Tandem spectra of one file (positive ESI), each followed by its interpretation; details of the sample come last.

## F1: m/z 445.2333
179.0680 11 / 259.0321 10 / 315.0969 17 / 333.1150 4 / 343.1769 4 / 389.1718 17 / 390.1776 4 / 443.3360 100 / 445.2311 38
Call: Ion formula probably C20H39NaO7P+. Retention 11.9 min.

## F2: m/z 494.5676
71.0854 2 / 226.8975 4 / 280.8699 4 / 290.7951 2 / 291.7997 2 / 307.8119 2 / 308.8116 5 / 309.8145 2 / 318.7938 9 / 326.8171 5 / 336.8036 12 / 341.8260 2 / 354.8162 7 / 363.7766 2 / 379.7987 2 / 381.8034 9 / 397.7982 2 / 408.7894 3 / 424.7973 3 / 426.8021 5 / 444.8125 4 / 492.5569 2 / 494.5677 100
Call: Reads as inorganic or metal-containing ion. Confidence 0.80. Retention 11.1 min.

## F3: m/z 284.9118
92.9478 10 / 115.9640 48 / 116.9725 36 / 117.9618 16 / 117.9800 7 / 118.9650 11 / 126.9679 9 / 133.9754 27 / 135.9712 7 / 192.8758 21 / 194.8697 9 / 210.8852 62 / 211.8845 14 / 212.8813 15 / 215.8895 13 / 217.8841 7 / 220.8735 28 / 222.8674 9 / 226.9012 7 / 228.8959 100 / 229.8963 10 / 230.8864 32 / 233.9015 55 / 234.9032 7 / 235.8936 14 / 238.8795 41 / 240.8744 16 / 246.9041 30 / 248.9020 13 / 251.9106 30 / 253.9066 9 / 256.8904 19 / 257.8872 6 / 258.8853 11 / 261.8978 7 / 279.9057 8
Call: Reads as inorganic or metal-containing ion. Confidence 0.80. Retention 11.4 min.

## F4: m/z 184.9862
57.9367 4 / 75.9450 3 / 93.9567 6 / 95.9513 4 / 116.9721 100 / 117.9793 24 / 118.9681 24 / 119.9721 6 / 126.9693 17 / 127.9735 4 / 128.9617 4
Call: Reads as inorganic or metal-containing ion. Confidence 0.80. Retention 11.6 min.

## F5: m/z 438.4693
161.9850 2 / 186.1863 5 C11H24NO+ / 214.2165 3 C13H28NO+ / 438.4696 100 precursor
Call: Ion C29H60NO+, likely [M+H]+ of C29H59NO; structure open. This scan alone may not settle the call. Confidence 0.74. Retention 11.2 min.
Candidates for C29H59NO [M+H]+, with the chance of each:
- 9% CCCCCCCCCCCCCCCCCCNC(=O)CCCCCCCCCC (in silico)
- 6% N-heptyldocosanamide, CCCCCCCCCCCCCCCCCCCCCC(=O)NCCCCCCC
- 5% N-nonylicosanamide, CCCCCCCCCCCCCCCCCCCC(=O)NCCCCCCCCC
- 4% N,N-dimethylheptacosanamide, CCCCCCCCCCCCCCCCCCCCCCCCCCC(=O)N(C)C
- 3% N-pentyltetracosanamide, CCCCCCCCCCCCCCCCCCCCCCCC(=O)NCCCCC
- 73% other

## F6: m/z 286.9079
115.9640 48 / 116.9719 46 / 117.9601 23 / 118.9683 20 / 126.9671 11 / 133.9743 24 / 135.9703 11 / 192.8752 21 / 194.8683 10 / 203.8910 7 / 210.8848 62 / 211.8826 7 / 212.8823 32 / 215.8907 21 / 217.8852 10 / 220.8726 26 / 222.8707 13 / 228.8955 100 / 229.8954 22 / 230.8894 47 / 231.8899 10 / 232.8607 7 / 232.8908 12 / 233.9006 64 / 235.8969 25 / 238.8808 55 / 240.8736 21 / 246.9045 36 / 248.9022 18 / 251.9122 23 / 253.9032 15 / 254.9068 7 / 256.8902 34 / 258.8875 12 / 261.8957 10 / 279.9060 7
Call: Reads as inorganic or metal-containing ion. Confidence 0.80. Retention 11.2 min.

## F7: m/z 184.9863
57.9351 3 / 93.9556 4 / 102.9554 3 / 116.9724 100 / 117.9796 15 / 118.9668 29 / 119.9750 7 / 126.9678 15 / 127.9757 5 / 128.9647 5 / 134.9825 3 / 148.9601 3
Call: Reads as inorganic or metal-containing ion. Confidence 0.80. Retention 11.2 min.

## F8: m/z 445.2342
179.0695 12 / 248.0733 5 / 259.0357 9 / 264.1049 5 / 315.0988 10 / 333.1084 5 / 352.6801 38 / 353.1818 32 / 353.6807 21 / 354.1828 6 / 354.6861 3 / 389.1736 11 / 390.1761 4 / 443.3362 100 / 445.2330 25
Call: Ion formula probably C20H39NaO7P+. This scan alone may not settle the call. Much of the strong signal is not assigned to this ion. Retention 11.4 min.

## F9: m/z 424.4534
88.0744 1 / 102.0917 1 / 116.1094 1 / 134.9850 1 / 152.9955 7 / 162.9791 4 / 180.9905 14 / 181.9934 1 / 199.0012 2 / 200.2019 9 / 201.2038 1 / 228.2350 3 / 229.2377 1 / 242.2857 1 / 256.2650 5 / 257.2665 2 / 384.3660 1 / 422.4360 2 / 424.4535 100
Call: Ion formula C28H58NO+; adduct and structure open. This scan alone may not settle the call. Retention 10.9 min.

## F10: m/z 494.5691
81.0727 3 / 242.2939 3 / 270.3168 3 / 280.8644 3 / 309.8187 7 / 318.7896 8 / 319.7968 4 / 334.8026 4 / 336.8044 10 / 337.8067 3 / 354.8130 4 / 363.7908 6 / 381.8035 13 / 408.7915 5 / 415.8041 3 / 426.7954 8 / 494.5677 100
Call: Reads as inorganic or metal-containing ion. Confidence 0.80. Retention 11.8 min.

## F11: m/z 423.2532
115.9643 4 / 134.9864 8 C3H4O4P+ / 135.1198 3 / 152.9955 38 C3H6O5P+ / 153.9990 3 / 159.1195 5 / 162.9801 32 C4H4O5P+ / 180.9913 100 C4H6O6P+ / 181.9968 5 / 199.0023 14 / 203.0205 4 / 237.0511 7 C8H14O6P+ / 384.3613 5 / 421.2337 5
Call: Tentatively dibutyl 2-dibutoxyphosphorylbutanedioate, CCCCOC(=O)CC(C(=O)OCCCC)P(=O)(OCCCC)OCCCC (C20H39O7P, [M+H]+). This scan alone may not settle the call. Confidence 0.57. Retention 11.0 min.
Candidates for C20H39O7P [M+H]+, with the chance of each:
- 57% dibutyl 2-dibutoxyphosphorylbutanedioate, CCCCOC(=O)CC(C(=O)OCCCC)P(=O)(OCCCC)OCCCC
- 43% other

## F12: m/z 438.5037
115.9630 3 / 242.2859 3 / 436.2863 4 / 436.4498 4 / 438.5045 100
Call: Ion formula probably C30H64N+. Retention 11.3 min.

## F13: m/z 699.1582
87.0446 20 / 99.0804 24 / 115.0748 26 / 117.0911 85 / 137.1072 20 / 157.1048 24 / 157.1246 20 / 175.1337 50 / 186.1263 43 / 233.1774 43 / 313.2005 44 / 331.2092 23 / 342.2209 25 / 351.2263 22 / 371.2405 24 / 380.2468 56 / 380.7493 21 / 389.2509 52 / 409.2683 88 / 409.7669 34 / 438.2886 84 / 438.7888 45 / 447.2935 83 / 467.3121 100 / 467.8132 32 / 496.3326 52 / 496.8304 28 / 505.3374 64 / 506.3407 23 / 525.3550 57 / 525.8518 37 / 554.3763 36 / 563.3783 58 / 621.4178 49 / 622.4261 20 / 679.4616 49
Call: Low-mass fragments fit 157.1246 C9H17O2+, 87.0446 C4H7O2+. No confident formula. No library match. Retention 12.0 min.

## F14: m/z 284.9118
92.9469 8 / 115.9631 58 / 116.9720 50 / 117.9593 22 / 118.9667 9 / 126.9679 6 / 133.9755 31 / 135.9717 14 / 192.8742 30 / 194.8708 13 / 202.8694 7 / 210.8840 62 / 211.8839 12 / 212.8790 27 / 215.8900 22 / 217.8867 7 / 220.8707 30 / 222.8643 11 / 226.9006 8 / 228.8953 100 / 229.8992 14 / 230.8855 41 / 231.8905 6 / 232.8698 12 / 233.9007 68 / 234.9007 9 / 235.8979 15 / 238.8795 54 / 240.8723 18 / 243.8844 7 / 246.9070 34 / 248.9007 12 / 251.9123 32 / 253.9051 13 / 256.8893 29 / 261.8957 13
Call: Reads as inorganic or metal-containing ion. Confidence 0.80. Retention 12.0 min.

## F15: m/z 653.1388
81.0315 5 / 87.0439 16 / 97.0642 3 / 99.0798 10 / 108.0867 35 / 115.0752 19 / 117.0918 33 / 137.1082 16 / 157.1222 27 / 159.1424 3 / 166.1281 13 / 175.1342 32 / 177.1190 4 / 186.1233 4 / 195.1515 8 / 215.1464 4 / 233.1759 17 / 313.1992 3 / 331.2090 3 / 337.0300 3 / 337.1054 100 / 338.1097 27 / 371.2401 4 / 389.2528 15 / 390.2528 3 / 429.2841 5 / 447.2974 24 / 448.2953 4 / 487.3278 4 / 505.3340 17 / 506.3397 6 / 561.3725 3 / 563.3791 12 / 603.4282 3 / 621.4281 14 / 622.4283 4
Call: Low-mass fragments fit 137.1082 C8H13N2+, 87.0439 C4H7O2+. Candidate ion formulas, none certain: C29H31BrClN8O3+ (79% of fragment height). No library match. Retention 11.3 min.

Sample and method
Sample origin: Homo sapiens
Instrument: maXis
Preparation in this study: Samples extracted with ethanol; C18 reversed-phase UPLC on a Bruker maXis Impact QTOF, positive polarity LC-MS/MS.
Clinical group: healthy late preterm infant
Method: C18 RP-UPLC maXis Impact positive mode
Material: oral cavity swab
